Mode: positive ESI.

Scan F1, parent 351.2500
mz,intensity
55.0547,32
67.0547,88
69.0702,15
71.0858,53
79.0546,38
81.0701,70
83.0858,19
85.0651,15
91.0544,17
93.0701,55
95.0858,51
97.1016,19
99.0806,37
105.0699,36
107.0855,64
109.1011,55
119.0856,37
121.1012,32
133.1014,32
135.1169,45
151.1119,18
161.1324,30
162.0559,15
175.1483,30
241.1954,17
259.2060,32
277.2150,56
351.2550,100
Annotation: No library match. Formula: undetermined. By mass alone: 135.1169 C10H15+, 133.1014 C10H13+, 121.1012 C9H13+, 119.0856 C9H11+, 109.1011 C8H13+, 107.0855 C8H11+, 105.0699 C8H9+, 97.1016 C7H13+, 95.0858 C7H11+, 93.0701 C7H9+, 91.0544 C7H7+, 85.0651 C5H9O+, 83.0858 C6H11+, 81.0701 C6H9+, 79.0546 C6H7+, 71.0858 C5H11+, 69.0702 C5H9+, 67.0547 C5H7+, 55.0547 C4H7+. Retention time: 4.7 min.

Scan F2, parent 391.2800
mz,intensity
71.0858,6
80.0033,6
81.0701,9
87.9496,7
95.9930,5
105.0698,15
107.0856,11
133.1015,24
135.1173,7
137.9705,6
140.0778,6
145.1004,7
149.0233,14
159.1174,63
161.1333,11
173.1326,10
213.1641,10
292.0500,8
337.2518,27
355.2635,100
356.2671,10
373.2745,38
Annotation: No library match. Formula: undetermined. By mass alone: 173.1326 C13H17+, 161.1333 C12H17+, 159.1174 C12H15+, 135.1173 C10H15+, 133.1015 C10H13+, 107.0856 C8H11+, 105.0698 C8H9+, 81.0701 C6H9+, 71.0858 C5H11+. Retention time: 4.7 min.

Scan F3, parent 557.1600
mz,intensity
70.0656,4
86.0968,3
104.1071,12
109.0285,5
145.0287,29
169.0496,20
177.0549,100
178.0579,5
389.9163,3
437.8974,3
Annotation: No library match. Formula candidates: C23H29N2O14+ (score 0.24, explains 80%). By mass alone: 104.1071 C5H14NO+. Retention time: 4.9 min.

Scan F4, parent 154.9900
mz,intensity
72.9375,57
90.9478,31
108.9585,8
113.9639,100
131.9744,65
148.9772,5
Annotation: Reads as inorganic or metal-containing ion. Estimated probability 0.80. Retention time: 4.9 min.

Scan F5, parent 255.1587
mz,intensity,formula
57.0704,9,C4H9+
84.9598,7,
95.0857,4,C7H11+
109.1012,17,C8H13+
137.0967,7,C9H13O+
139.0754,11,C8H11O2+
149.1329,12,C11H17+
151.1481,9,C11H19+
167.1430,10,C11H19O+ (loss of C3H4O3)
191.1430,9,C13H19O+ (loss of CH2O2 + H2O)
193.1596,4,C13H21O+ (loss of CH2O3)
195.1381,100,C12H19O2+ (loss of C2H4O2)
196.1419,4,
232.9279,4,
255.1589,8,C14H23O4+ (precursor)
Annotation: Likely formula C14H22O4 ([M+H]+, ion C14H23O4+). Estimated probability 0.89. Retention time: 4.9 min.

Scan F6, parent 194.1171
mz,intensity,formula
57.0703,5,C4H9+
58.0657,18,C3H8N+
93.0700,2,
109.1012,4,C8H13+ (loss of C3H3NO2)
111.0804,3,C7H11O+ (loss of C4H5NO)
135.0442,61,C8H7O2+ (loss of C3H9N)
148.9772,5,
167.1440,4,
188.9249,7,
194.1178,100,C11H16NO2+ (precursor)
Annotation: [M]+ of C11H16NO2; best candidate, uncertain: (4-carboxyphenyl)methyl-trimethylazanium, C[N+](C)(C)Cc1ccc(C(=O)O)cc1. Estimated probability 0.55. Retention time: 4.9 min.
Possible structures for C11H16NO2 [M]+ (probability): (4-carboxyphenyl)methyl-trimethylazanium, C[N+](C)(C)Cc1ccc(C(=O)O)cc1 0.55 | (3-carboxyphenyl)methyl-trimethylazanium, C[N+](C)(C)Cc1cccc(C(=O)O)c1 0.06 | other 0.39

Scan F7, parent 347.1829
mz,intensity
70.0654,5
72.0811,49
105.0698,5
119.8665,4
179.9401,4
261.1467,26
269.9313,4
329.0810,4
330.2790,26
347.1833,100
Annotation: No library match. Formula: undetermined. By mass alone: 105.0698 C8H9+, 72.0811 C4H10N+, 70.0654 C4H8N+. Retention time: 4.9 min.

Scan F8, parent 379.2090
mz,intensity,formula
72.0813,4,
205.0846,7,C10H14NaO3+
239.1262,6,C11H20NaO4+
267.8217,4,
333.1681,17,C17H26NaO5+ (loss of C2H6O)
379.2084,100,C19H32NaO6+ (precursor)
Annotation: Ion formula probably C19H32NaO6+. A better scan would help confirm this. Estimated probability 0.67. Retention time: 4.9 min.

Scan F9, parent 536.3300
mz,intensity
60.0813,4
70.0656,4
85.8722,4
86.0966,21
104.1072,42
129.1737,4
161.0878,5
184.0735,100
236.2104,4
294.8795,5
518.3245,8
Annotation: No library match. Formula candidates: C24H52NNaO8P+ (score 0.10, explains 78%). By mass alone: 104.1072 C5H14NO+, 86.0966 C5H12N+. Retention time: 5.0 min.

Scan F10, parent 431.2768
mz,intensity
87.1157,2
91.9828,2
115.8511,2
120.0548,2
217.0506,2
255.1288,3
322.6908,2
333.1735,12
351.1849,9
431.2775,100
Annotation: Composition C24H40NaO5+; not identified further. A better scan would help confirm this. Retention time: 5.0 min.

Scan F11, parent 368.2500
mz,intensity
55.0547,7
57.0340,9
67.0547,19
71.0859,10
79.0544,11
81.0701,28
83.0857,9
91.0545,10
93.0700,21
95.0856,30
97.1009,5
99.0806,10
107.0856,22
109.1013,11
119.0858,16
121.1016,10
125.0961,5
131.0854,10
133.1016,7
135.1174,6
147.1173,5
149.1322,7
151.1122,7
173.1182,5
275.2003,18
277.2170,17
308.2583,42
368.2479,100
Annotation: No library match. Formula: undetermined. By mass alone: 151.1122 C10H15O+, 149.1322 C11H17+, 147.1173 C11H15+, 135.1174 C10H15+, 133.1016 C10H13+, 131.0854 C10H11+, 121.1016 C9H13+, 119.0858 C9H11+, 109.1013 C8H13+, 107.0856 C8H11+, 97.1009 C7H13+, 95.0856 C7H11+, 93.0700 C7H9+, 91.0545 C7H7+, 83.0857 C6H11+, 81.0701 C6H9+, 79.0544 C6H7+, 71.0859 C5H11+, 67.0547 C5H7+, 57.0340 C3H5O+, 55.0547 C4H7+. Retention time: 5.0 min.

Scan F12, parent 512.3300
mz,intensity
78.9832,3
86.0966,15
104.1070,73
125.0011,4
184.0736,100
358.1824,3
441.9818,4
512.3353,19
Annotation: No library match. Formula: undetermined. By mass alone: 104.1070 C5H14NO+, 86.0966 C5H12N+. Retention time: 5.0 min.

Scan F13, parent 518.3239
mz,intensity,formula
60.0812,4,
86.0967,23,C5H12N+
104.1072,65,C5H14NO+
125.0005,4,
184.0737,100,
518.3248,15,C24H50NNaO7P+ (precursor)
Annotation: Ion formula probably C24H50NNaO7P+. This ion alone may not settle the call. Estimated probability 0.51. Retention time: 5.0 min.

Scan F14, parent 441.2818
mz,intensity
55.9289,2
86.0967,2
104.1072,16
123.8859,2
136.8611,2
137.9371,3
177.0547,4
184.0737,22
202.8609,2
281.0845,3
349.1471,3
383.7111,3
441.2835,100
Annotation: Ion formula probably C20H43NO7P+. What was isolated is the M+1 isotope of that ion. Estimated probability 0.51. Retention time: 5.1 min.

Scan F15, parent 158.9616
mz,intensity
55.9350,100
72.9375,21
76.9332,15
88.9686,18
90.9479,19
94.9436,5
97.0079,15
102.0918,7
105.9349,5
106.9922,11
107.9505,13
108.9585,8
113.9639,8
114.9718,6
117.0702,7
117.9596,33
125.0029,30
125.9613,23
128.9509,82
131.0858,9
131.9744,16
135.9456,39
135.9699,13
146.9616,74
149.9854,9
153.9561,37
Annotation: Reads as inorganic or metal-containing ion. Estimated probability 0.80. Retention time: 5.1 min.

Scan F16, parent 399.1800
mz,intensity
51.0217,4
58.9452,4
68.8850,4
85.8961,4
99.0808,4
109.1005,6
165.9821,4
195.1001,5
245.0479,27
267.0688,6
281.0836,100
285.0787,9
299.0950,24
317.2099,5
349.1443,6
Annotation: Likely iron adduct ion: FeC16H38NO4Cl+. Estimated probability 0.68. Retention time: 5.1 min.

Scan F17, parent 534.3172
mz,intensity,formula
86.0966,20,C5H12N+
104.1071,100,C5H14NO+
146.9820,12,C2H5NaO4P+
184.0737,42,
475.2442,33,C21H41NaO8P+ (loss of C3H9N)
534.3212,12,C24H50NNaO8P+ (precursor)
Annotation: Tentatively the lipid LPC 16:0;O (C24H50NO8P, [M+Na]+). Estimated probability 0.97. Retention time: 5.1 min.

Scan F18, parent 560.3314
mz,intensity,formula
51.9161,3,
76.8788,3,
86.0965,17,C5H12N+
104.1070,100,C5H14NO+
133.9700,4,
146.9818,23,C2H5NaO4P+
146.9988,4,
237.2920,4,
377.2682,7,
501.2607,42,C23H43NaO8P+ (loss of C3H9N)
Annotation: Probably LPC 18:1;O, C26H52NO8P, as [M+Na]+. Estimated probability 0.88. Retention time: 5.2 min.

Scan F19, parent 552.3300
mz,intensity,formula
86.0967,25,C5H12N+
104.1072,76,C5H14NO+
124.9999,5,C2H6O4P+
184.0739,100,C5H15NO4P+
209.2109,4,
438.0506,3,
Annotation: Tentatively the lipid LPC 18:2;O2 (C26H50NO9P, [M+H]+). Estimated probability 0.91. Retention time: 5.2 min.

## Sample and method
Sample origin: Mus musculus
MS platform: Q Exactive
Material: stomach
Method: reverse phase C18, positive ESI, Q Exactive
Extract: methanol-water (1:1)
Dataset: ABX 3D Mouse Plates 1-16
MassIVE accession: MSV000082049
